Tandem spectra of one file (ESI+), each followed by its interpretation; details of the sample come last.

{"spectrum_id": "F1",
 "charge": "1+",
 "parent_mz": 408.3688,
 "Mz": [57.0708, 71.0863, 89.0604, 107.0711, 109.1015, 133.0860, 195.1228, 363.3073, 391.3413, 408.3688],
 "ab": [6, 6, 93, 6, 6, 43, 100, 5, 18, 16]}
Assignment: Ion C22H50NO5+, likely [M+NH4]+ of C22H46O5; structure open. Class: Organooxygen compounds. Elutes at 6.4 min.
Structure candidates for C22H46O5 [M+NH4]+, most likely first: 2-[2-[2-(2-tetradecoxyethoxy)ethoxy]ethoxy]ethanol, CCCCCCCCCCCCCCOCCOCCOCCOCCO (26%) | CCCCCCCCCCCCC(C)OCCOCCOCCOCCO (in silico) (3%) | not listed (71%)
Peaks: 57.0708 = C4H9+ | 71.0863 = C5H11+ | 107.0711 = C4H11O3+ | 109.1015 = C8H13+ | 195.1228 = C8H19O5+ | 408.3688 = C22H50NO5+ precursor

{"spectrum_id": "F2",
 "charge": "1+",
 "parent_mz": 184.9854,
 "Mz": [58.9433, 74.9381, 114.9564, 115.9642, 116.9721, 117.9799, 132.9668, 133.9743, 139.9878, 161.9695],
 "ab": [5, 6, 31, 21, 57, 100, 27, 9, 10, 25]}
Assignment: Likely inorganic or metal-containing ion. Elutes at 6.7 min.

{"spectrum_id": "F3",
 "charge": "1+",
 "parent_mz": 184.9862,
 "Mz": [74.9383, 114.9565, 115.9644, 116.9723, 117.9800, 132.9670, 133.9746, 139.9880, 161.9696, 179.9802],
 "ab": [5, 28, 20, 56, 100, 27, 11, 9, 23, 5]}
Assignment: Likely inorganic or metal-containing ion. Elutes at 6.6 min.

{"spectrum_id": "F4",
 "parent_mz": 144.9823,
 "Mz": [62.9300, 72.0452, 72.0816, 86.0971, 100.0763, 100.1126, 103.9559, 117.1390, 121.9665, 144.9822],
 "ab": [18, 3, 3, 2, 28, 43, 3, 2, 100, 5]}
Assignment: Likely inorganic or metal-containing ion. A better scan would help confirm this. Elutes at 6.6 min.

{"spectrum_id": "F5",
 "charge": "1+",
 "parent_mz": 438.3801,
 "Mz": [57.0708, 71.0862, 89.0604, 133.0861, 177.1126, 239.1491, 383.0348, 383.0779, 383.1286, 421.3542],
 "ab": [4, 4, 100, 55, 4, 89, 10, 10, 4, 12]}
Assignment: Ion C23H52NO6+, likely [M+NH4]+ of C23H48O6; structure open. Class: Organooxygen compounds. Elutes at 6.7 min.
Structure candidates for C23H48O6 [M+NH4]+, most likely first: 2-[2-[2-[2-(2-tridecoxyethoxy)ethoxy]ethoxy]ethoxy]ethanol, CCCCCCCCCCCCCOCCOCCOCCOCCOCCO (20%) | CCCCCCCCCCCC(C)OCCOCCOCCOCCOCCO (in silico) (11%) | not listed (69%)
Peaks: 239.1491 = C10H23O6+ | 421.3542 = C23H49O6+ loss of NH3

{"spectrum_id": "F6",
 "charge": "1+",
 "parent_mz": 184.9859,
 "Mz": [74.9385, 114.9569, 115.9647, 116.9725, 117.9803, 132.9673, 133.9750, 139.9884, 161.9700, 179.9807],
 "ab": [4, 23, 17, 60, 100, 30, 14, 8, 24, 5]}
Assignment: Likely inorganic or metal-containing ion. Elutes at 6.4 min.

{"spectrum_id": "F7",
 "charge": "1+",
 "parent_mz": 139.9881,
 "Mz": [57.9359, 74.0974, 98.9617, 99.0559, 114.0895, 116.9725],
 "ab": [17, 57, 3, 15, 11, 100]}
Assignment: Likely inorganic or metal-containing ion. A better scan would help confirm this. Elutes at 6.4 min.

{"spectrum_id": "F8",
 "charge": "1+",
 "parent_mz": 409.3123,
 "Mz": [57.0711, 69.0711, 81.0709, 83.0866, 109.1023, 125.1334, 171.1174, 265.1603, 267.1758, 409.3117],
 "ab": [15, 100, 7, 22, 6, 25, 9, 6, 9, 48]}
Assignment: Best ion formula, uncertain: C28H41O2+. May be an in-source fragment. Elutes at 6.5 min.
Peaks: 57.0711 = C4H9+ | 69.0711 = C5H9+ | 81.0709 = C6H9+ | 83.0866 = C6H11+ | 109.1023 = C8H13+ | 125.1334 = C9H17+ | 171.1174 = C13H15+ | 265.1603 = C19H21O+ | 267.1758 = C19H23O+ | 409.3117 = C28H41O2+ precursor

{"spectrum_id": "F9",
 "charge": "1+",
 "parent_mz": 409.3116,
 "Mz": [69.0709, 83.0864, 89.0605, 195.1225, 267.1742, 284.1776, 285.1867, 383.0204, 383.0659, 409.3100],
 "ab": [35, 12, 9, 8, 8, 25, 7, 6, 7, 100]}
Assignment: Best ion formula, uncertain: C28H41O2+. A better scan would help confirm this. Elutes at 6.4 min.
Peaks: 69.0709 = C5H9+ | 83.0864 = C6H11+ | 267.1742 = C19H23O+ | 284.1776 = C19H24O2+• | 285.1867 = C19H25O2+ | 409.3100 = C28H41O2+ precursor

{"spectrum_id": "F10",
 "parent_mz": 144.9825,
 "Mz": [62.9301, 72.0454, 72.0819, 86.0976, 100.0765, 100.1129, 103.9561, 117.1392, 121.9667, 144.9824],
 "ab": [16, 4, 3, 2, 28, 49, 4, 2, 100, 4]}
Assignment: No confident formula. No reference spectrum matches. Elutes at 6.4 min.

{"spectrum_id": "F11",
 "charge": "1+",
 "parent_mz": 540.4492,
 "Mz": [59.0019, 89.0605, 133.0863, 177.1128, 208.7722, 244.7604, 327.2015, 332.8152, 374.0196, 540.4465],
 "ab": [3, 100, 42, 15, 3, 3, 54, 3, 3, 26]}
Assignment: [M+NH4]+ of C28H58O8; a weak lead is CCCCCCCCCCCCCCOCCOCCOCCOCCOCCOCCOCCO or something close to it. Class: Organooxygen compounds. Elutes at 6.4 min.
Structure candidates for C28H58O8 [M+NH4]+, most likely first: CCCCCCCCCCCCCCOCCOCCOCCOCCOCCOCCOCCO (60%) | not listed (40%)
Peaks: 327.2015 = C14H31O8+ | 540.4465 = C28H62NO8+ precursor

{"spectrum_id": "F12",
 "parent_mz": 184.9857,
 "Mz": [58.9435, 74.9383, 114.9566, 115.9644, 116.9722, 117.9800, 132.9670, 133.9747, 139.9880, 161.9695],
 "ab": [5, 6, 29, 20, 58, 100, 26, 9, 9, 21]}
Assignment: Likely inorganic or metal-containing ion. Elutes at 6.7 min.

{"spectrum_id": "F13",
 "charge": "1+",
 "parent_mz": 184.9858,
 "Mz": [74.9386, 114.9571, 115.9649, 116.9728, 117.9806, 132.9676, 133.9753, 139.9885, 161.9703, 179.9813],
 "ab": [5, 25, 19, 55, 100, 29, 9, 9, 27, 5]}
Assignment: Likely inorganic or metal-containing ion. Elutes at 6.5 min.

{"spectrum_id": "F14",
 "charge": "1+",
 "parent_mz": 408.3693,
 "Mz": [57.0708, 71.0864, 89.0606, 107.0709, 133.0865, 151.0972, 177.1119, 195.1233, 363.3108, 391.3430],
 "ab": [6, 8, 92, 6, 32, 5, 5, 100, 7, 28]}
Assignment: [M+NH4]+ of C22H46O5; a weak lead is 2-[2-[2-(2-tetradecoxyethoxy)ethoxy]ethoxy]ethanol, CCCCCCCCCCCCCCOCCOCCOCCOCCO or something close to it. Class: Organooxygen compounds. Elutes at 6.4 min.
Structure candidates for C22H46O5 [M+NH4]+, most likely first: 2-[2-[2-(2-tetradecoxyethoxy)ethoxy]ethoxy]ethanol, CCCCCCCCCCCCCCOCCOCCOCCOCCO (68%) | not listed (32%)
Peaks: 57.0708 = C4H9+ | 71.0864 = C5H11+ | 107.0709 = C4H11O3+ | 151.0972 = C6H15O4+ | 195.1233 = C8H19O5+ | 363.3108 = C20H43O5+ loss of C2H7N | 391.3430 = C22H47O5+ loss of NH3

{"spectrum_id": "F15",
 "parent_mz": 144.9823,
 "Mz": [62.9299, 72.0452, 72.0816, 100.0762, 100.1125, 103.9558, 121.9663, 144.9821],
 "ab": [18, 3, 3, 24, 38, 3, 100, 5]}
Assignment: Likely inorganic or metal-containing ion. A better scan would help confirm this. Elutes at 6.7 min.

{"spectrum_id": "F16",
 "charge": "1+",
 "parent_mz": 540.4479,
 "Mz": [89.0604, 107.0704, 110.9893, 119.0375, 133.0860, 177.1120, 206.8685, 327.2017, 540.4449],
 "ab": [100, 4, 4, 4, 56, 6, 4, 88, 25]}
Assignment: [M+NH4]+ of C28H58O8; a weak lead is CCCCCCCCCCCCCCOCCOCCOCCOCCOCCOCCOCCO or something close to it. Class: Organooxygen compounds. Elutes at 6.7 min.
Structure candidates for C28H58O8 [M+NH4]+, most likely first: CCCCCCCCCCCCCCOCCOCCOCCOCCOCCOCCOCCO (61%) | not listed (39%)
Peaks: 107.0704 = C4H11O3+ | 327.2017 = C14H31O8+ | 540.4449 = C28H62NO8+ precursor

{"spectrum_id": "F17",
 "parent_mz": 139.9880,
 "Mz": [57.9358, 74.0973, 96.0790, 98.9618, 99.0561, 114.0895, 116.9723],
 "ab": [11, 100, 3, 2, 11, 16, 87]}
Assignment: Likely inorganic or metal-containing ion. A better scan would help confirm this. Elutes at 6.5 min.

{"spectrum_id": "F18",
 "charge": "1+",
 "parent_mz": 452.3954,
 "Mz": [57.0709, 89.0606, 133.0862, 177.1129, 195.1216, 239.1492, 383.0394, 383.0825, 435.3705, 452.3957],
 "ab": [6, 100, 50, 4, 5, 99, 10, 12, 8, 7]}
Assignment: [M+NH4]+ of C24H50O6; probably CCCCCCCCCCCCCCOCCOCCOCCOCCOCCO or a near isomer. Class: Organooxygen compounds. Elutes at 6.4 min.
Structure candidates for C24H50O6 [M+NH4]+, most likely first: CCCCCCCCCCCCCCOCCOCCOCCOCCOCCO (74%) | not listed (26%)
Peaks: 57.0709 = C4H9+ | 239.1492 = C10H23O6+ | 435.3705 = C24H51O6+ loss of NH3 | 452.3957 = C24H54NO6+ precursor

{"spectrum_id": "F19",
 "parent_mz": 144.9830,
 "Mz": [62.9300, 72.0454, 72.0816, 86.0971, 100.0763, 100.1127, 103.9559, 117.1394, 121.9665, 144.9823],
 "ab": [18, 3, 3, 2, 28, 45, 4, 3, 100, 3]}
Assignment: No confident formula. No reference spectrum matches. Elutes at 6.5 min.

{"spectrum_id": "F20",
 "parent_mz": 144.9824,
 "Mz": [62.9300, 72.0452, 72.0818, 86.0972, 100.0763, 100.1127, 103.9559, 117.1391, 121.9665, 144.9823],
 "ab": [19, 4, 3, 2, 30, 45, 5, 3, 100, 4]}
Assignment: No confident formula. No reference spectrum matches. Elutes at 6.4 min.

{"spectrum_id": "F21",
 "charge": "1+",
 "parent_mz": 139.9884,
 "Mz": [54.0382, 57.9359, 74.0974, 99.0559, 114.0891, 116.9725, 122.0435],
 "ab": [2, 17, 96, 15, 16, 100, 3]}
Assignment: No confident formula. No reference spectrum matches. Elutes at 6.7 min.

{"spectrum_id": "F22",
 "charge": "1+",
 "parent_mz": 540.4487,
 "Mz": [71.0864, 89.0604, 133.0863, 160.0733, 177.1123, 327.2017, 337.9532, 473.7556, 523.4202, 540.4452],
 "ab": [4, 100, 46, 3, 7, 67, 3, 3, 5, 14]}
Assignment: [M+NH4]+ of C28H58O8; a weak lead is CCCCCCCCCCCCCCOCCOCCOCCOCCOCCOCCOCCO or something close to it. Class: Organooxygen compounds. Elutes at 6.4 min.
Structure candidates for C28H58O8 [M+NH4]+, most likely first: CCCCCCCCCCCCCCOCCOCCOCCOCCOCCOCCOCCO (61%) | not listed (39%)
Peaks: 327.2017 = C14H31O8+ | 523.4202 = C28H59O8+ loss of NH3 | 540.4452 = C28H62NO8+ precursor

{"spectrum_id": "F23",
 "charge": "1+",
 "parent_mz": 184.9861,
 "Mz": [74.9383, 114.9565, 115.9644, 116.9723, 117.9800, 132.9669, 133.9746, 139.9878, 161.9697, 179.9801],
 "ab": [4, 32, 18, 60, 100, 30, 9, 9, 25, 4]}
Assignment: Likely inorganic or metal-containing ion. Elutes at 6.6 min.

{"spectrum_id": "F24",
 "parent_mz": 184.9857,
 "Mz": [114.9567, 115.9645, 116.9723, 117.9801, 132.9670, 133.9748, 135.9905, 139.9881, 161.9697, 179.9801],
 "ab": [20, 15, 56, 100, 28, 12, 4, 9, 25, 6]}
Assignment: Likely inorganic or metal-containing ion. Elutes at 6.5 min.

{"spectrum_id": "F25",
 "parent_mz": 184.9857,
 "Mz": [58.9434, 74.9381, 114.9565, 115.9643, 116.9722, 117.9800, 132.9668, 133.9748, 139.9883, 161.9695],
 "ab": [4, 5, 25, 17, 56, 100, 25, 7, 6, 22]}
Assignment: Likely inorganic or metal-containing ion. Elutes at 6.7 min.

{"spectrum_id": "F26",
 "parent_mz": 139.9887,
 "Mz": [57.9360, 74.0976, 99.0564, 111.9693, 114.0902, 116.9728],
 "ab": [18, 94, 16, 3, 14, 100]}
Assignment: Likely inorganic or metal-containing ion. A better scan would help confirm this. Elutes at 6.5 min.

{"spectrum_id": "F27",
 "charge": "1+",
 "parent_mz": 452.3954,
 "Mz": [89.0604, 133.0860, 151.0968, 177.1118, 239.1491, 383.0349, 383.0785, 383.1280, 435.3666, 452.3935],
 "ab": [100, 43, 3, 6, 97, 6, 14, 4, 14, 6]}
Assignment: [M+NH4]+ of C24H50O6; probably CCCCCCCCCCCCCCOCCOCCOCCOCCOCCO or a near isomer. Class: Organooxygen compounds. Elutes at 6.6 min.
Structure candidates for C24H50O6 [M+NH4]+, most likely first: CCCCCCCCCCCCCCOCCOCCOCCOCCOCCO (74%) | not listed (26%)
Peaks: 239.1491 = C10H23O6+ | 452.3935 = C24H54NO6+ precursor

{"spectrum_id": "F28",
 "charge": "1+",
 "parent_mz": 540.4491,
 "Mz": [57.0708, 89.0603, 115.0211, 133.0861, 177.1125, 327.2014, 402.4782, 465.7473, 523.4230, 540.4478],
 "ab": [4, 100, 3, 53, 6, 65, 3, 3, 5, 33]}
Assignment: [M+NH4]+ of C28H58O8; a weak lead is CCCCCCCCCCCCCCOCCOCCOCCOCCOCCOCCOCCO or something close to it. Class: Organooxygen compounds. Elutes at 6.3 min.
Structure candidates for C28H58O8 [M+NH4]+, most likely first: CCCCCCCCCCCCCCOCCOCCOCCOCCOCCOCCOCCO (61%) | not listed (39%)
Peaks: 57.0708 = C4H9+ | 327.2014 = C14H31O8+ | 523.4230 = C28H59O8+ loss of NH3 | 540.4478 = C28H62NO8+ precursor

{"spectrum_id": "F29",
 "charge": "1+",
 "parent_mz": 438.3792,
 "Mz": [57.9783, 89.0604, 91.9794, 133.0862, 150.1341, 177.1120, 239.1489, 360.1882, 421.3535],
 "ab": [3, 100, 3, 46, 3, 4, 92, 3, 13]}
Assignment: Ion C23H52NO6+, likely [M+NH4]+ of C23H48O6; structure open. Class: Organooxygen compounds. Elutes at 6.6 min.
Structure candidates for C23H48O6 [M+NH4]+, most likely first: 2-[2-[2-[2-(2-tridecoxyethoxy)ethoxy]ethoxy]ethoxy]ethanol, CCCCCCCCCCCCCOCCOCCOCCOCCOCCO (13%) | CCCCCCCCCCCC(C)OCCOCCOCCOCCOCCO (in silico) (8%) | CCCCCCCC(CCCCC)OCCOCCOCCOCCOCCO (3%) | not listed (76%)
Peaks: 239.1489 = C10H23O6+ | 421.3535 = C23H49O6+ loss of NH3

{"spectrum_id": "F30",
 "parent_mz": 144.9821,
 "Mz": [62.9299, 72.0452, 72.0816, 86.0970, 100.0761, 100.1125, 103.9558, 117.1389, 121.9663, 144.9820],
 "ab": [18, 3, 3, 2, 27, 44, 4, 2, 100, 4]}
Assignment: Likely inorganic or metal-containing ion. A better scan would help confirm this. Elutes at 6.6 min.

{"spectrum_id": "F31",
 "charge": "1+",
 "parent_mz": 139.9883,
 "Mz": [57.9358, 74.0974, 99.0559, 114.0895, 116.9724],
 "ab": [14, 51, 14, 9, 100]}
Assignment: Likely inorganic or metal-containing ion. A better scan would help confirm this. Elutes at 6.4 min.

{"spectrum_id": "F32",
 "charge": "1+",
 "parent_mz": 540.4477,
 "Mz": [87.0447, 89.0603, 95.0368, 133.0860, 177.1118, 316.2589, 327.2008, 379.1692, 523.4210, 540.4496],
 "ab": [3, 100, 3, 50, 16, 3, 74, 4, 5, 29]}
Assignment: [M+NH4]+ of C28H58O8; a weak lead is CCCCCCCCCCCCCCOCCOCCOCCOCCOCCOCCOCCO or something close to it. Class: Organooxygen compounds. Elutes at 6.7 min.
Structure candidates for C28H58O8 [M+NH4]+, most likely first: CCCCCCCCCCCCCCOCCOCCOCCOCCOCCOCCOCCO (61%) | not listed (39%)
Peaks: 523.4210 = C28H59O8+ loss of NH3 | 540.4496 = C28H62NO8+ precursor

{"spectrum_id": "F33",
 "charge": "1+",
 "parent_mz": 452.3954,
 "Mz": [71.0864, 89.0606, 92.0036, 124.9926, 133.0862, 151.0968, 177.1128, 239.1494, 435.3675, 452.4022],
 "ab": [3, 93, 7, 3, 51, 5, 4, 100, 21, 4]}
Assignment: [M+NH4]+ of C24H50O6; probably CCCCCCCCCCCCCCOCCOCCOCCOCCOCCO or a near isomer. Class: Organooxygen compounds. Elutes at 6.4 min.
Structure candidates for C24H50O6 [M+NH4]+, most likely first: CCCCCCCCCCCCCCOCCOCCOCCOCCOCCO (75%) | not listed (25%)
Peaks: 151.0968 = C6H15O4+ | 239.1494 = C10H23O6+

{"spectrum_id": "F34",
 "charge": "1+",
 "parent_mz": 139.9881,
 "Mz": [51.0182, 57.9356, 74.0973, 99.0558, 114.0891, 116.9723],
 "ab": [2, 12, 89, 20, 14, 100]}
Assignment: No confident formula. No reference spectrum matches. Elutes at 6.6 min.

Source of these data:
Source: Bagassa guianensis
Instrument: Q Exactive
Preparation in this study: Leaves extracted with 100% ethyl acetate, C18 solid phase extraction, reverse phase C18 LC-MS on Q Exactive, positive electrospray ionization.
Study design: A toy ecometabolomics dataset of leaf extracts from many tropical plant species, each species sampled once or twice. It was built for a workshop on synthesising plant metabolomics with biodiversity and ecology. There is no treatment contrast.
Run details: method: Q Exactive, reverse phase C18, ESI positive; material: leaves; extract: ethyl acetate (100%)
Project: sdiv ecometabolomics toydataset
